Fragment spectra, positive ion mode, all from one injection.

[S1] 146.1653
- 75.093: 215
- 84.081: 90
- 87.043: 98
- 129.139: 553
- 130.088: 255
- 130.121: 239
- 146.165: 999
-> [M+H]+ of C7H19N3, probably spermidine, NCCCCNCCCN. Observed at 0.3 min.

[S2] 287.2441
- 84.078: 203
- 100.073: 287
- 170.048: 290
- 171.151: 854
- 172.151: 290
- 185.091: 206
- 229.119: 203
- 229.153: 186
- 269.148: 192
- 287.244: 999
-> Tentative composition C14H31N4O2+. Observed at 0.3 min.

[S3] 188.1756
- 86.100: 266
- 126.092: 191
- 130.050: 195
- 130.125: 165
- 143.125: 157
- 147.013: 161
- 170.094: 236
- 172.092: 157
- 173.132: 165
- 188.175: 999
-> Tentative composition C9H22N3O+. A better scan would help confirm this. Observed at 0.3 min.

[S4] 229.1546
- 86.097: 8 "C5H12N+ loss of C6H9NO3"
- 100.075: 31 "C5H10NO+ loss of C6H11NO2"
- 112.051: 9
- 114.055: 5 "C5H8NO2+ loss of C6H13NO"
- 124.076: 11 "C7H10NO+ loss of C4H11NO2"
- 142.086: 110 "C7H12NO2+ loss of C4H9NO"
- 143.087: 7
- 170.083: 7
- 213.155: 7
- 229.155: 999 "precursor"
-> [M]+ of C11H21N2O3; best candidate, uncertain: Tmap, CC(C(=O)N1CCCC1C(=O)[O-])[N+](C)(C)C. (p = 0.64). Observed at 0.3 min.
Candidates, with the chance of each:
Tmap, CC(C(=O)N1CCCC1C(=O)[O-])[N+](C)(C)C as [M]+: 0.64
C[N+](C)(C)CCC(=O)N1CCCC1C(=O)O as [M]+ (in silico): 0.03
other: 0.33

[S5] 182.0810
- 96.044: 47 "C5H6NO+ loss of C4H6O2"
- 119.049: 53 "C8H7O+ loss of CH5NO2"
- 123.044: 209 "C7H7O2+ loss of C2H5NO"
- 124.045: 42
- 136.076: 435 "C8H10NO+ tyrosine immonium"
- 147.043: 42 "C9H7O2+ loss of H2O + NH3"
- 159.969: 67
- 165.055: 441 "C9H9O3+ loss of NH3"
- 166.056: 90
- 182.082: 999 "precursor"
-> [M+H]+ of C9H11NO3, probably Tyrosine, NC(Cc1ccc(O)cc1)C(=O)O. Class: Carboxylic acids and derivatives. (p = 0.90). Observed at 0.3 min.
Candidates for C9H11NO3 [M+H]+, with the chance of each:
Tyrosine, NC(Cc1ccc(O)cc1)C(=O)O: 0.90
other: 0.10

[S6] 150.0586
- 85.046: 17
- 85.062: 20
- 104.053: 407 "C4H10NS+ loss of CH2O2"
- 128.019: 18
- 132.062: 18
- 133.032: 333 "C5H9O2S+ loss of NH3"
- 134.033: 22
- 135.033: 32
- 146.031: 30
- 150.058: 999 "precursor"
-> [M+H]+ of C5H11NO2S, probably Methionine, CSCCC(N)C(=O)O. A better scan would help confirm this. (p = 0.85). Observed at 0.4 min.
Candidates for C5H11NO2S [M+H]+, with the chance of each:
Methionine, CSCCC(N)C(=O)O: 0.85
other: 0.15

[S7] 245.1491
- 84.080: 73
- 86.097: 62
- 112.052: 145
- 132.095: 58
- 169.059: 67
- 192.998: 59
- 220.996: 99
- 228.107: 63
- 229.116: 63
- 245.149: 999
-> Tentative composition C11H21N2O4+. This spectrum alone may not be enough to confirm it. Observed at 0.4 min.

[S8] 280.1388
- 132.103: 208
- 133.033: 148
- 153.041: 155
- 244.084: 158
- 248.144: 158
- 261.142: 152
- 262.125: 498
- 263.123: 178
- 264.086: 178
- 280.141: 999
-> Tentative composition C11H22NO7+. A better scan would help confirm this. Observed at 0.4 min.

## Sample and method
Species: Mus musculus
Mass spectrometer: Bruker impact HD (Q-TOF)
Sample: material: cecum; time: embryonic day 17.5
Data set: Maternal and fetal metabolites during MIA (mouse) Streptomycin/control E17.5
